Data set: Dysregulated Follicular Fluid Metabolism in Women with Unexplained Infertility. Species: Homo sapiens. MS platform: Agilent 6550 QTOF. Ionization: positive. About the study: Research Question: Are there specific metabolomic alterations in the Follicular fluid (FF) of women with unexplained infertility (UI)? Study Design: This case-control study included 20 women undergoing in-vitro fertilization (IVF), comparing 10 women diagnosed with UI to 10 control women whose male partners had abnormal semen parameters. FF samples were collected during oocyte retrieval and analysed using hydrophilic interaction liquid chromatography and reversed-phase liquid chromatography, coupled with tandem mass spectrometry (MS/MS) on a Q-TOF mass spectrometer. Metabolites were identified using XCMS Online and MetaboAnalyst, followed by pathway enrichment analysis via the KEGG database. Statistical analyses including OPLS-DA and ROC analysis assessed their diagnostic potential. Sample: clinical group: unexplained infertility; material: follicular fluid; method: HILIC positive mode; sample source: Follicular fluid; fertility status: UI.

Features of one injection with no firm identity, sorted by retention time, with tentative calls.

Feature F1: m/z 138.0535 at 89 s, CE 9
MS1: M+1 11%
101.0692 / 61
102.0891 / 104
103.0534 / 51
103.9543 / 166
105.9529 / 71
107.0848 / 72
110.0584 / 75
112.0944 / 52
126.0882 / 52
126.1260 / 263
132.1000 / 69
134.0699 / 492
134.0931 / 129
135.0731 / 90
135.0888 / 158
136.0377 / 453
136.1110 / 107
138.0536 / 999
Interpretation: Best ion formula, uncertain: C7H8NO2+. Some main peaks are unassigned, so the spectrum may be mixed.

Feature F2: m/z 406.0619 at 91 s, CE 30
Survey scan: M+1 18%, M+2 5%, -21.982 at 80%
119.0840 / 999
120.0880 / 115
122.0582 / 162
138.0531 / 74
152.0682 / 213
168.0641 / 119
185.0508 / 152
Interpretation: [M+Na]+ of C16H15F2N3O4S, probably Pantoprazole, COc1ccnc(CS(=O)c2nc3cc(OC(F)F)ccc3[nH]2)c1OC. Likely class: Benzimidazoles. Another ion of the same compound would help confirm this.
Annotated peaks: 138.0531 = C7H8NO2+; 122.0582 = C7H8NO+; 119.0840 = C9H11+

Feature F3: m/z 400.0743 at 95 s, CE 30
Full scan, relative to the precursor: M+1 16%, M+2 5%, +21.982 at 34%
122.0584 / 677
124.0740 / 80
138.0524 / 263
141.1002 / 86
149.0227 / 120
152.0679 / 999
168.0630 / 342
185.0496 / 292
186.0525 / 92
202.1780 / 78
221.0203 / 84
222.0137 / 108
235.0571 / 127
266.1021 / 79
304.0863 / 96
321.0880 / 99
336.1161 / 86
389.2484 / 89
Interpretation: Ion formula C16H16F2N3O5S+; adduct and structure open.

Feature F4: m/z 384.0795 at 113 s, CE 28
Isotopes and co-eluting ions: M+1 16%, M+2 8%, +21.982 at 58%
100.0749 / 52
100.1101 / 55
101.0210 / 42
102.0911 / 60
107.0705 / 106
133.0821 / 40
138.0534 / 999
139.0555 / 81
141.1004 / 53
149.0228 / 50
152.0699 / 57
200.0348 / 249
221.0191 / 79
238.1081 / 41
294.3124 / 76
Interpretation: [M+H]+ of C16H15F2N3O4S, probably Pantoprazole, COc1ccnc(CS(=O)c2nc3cc(OC(F)F)ccc3[nH]2)c1OC. Likely class: Benzimidazoles.
Chance of each structure for C16H15F2N3O4S [M+H]+: Pantoprazole, COc1ccnc(CS(=O)c2nc3cc(OC(F)F)ccc3[nH]2)c1OC: 0.77; COc1ccnc(CS(=O)c2nc3ccccc3n2OC(F)F)c1OC: 0.05; COc1ccnc(CS(=O)c2nc3ccc(C(O)(F)F)cc3[nH]2)c1OC: 0.04; other: 0.14
Annotated peaks: 141.1004 = C7H13N2O+; 138.0534 = C7H8NO2+; 133.0821 = C7H11F2+; 102.0911 = C5H12NO+; 100.0749 = C5H10NO+

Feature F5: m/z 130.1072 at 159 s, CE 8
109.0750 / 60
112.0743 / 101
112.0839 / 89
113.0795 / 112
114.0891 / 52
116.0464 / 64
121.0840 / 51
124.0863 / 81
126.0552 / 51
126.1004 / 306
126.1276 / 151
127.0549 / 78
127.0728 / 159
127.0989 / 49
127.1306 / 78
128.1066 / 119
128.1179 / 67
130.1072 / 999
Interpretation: Best ion formula, uncertain: C4H12N5+. A better scan would help confirm this. The spectrum may be mixed.

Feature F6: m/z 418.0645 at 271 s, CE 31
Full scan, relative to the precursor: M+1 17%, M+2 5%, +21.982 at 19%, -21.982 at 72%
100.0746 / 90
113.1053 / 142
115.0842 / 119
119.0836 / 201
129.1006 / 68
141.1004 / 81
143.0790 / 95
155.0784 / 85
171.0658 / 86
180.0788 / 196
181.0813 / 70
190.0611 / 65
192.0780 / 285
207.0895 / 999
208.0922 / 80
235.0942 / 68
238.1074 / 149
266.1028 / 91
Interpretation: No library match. Formula: undetermined. By mass alone: 119.0836 C9H11+.

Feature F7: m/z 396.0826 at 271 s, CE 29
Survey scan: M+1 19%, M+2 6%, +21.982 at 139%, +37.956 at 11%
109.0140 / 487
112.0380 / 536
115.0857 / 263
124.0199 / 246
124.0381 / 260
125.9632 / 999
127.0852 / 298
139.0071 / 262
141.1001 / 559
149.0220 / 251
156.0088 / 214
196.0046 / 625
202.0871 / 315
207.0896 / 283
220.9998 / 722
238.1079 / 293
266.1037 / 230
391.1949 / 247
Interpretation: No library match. Formula: undetermined. By mass alone: 115.0857 C5H11N2O+, 112.0380 C5H6NO2+.

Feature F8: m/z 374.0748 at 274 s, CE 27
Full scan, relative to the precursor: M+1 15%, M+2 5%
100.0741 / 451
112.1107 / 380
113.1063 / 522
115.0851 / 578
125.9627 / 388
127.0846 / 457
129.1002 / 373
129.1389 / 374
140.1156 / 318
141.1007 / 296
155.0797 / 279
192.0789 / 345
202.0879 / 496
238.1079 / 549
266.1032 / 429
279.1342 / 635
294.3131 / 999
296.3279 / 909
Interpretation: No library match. Formula: undetermined. By mass alone: 115.0851 C5H11N2O+, 113.1063 C6H13N2+, 112.1107 C7H14N+.

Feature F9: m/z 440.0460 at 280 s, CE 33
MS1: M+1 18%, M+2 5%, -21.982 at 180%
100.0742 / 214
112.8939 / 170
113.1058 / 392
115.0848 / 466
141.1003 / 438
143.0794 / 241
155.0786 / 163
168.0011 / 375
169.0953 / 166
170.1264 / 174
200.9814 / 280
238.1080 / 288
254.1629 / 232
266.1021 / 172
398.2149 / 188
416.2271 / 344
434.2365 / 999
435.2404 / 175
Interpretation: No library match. Formula: undetermined. By mass alone: 115.0848 C5H11N2O+, 113.1058 C6H13N2+.

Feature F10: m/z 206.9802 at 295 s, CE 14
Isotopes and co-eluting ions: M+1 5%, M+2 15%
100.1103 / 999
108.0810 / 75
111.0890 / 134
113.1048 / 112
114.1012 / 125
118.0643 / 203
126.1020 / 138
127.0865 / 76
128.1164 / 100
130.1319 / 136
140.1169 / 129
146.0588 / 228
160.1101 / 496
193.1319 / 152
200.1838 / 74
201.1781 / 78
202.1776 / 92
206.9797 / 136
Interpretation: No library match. Formula: undetermined.

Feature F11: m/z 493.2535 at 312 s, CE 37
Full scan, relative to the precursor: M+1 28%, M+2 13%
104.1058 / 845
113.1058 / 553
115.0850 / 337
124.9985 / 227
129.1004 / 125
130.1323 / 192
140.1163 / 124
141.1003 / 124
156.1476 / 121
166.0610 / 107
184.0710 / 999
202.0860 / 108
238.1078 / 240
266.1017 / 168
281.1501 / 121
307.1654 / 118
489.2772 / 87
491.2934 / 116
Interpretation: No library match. Formula: undetermined. By mass alone: 156.1476 C8H18N3+, 140.1163 C7H14N3+, 130.1323 C6H16N3+, 115.0850 C5H11N2O+, 113.1058 C6H13N2+, 104.1058 C5H14NO+. Often a marker: 104.1058 (choline); isomers are possible.

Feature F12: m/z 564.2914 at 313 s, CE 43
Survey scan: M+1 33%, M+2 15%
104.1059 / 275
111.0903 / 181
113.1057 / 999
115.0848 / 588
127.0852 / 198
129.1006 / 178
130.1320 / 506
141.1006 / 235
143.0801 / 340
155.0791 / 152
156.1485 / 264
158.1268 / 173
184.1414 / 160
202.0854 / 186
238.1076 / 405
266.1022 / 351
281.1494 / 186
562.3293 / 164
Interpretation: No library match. Formula: undetermined. By mass alone: 158.1268 C7H16N3O+, 143.0801 C6H11N2O2+, 130.1320 C6H16N3+, 115.0848 C5H11N2O+, 113.1057 C6H13N2+, 111.0903 C6H11N2+, 104.1059 C5H14NO+. Often a marker: 104.1059 (choline); isomers are possible.

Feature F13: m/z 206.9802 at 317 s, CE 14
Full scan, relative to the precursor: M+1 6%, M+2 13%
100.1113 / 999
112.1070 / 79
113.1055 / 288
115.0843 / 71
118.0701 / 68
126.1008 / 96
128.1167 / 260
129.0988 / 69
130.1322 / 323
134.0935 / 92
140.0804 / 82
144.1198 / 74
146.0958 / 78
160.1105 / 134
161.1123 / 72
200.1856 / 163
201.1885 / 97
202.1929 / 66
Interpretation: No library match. Formula: undetermined.

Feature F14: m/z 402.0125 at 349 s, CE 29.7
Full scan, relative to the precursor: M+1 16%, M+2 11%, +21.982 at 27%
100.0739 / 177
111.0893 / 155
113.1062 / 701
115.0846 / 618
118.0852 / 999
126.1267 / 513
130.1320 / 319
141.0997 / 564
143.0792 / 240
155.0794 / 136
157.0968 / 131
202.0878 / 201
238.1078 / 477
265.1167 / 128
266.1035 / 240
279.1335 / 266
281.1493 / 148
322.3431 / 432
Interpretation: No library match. Formula: undetermined. By mass alone: 130.1320 C6H16N3+, 126.1267 C8H16N+, 118.0852 C5H12NO2+, 113.1062 C6H13N2+.

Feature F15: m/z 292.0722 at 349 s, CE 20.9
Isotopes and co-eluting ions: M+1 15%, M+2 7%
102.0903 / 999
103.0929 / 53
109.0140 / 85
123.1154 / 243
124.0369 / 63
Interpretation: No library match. Formula candidates: C13H14N3O3S+, score 0.43.
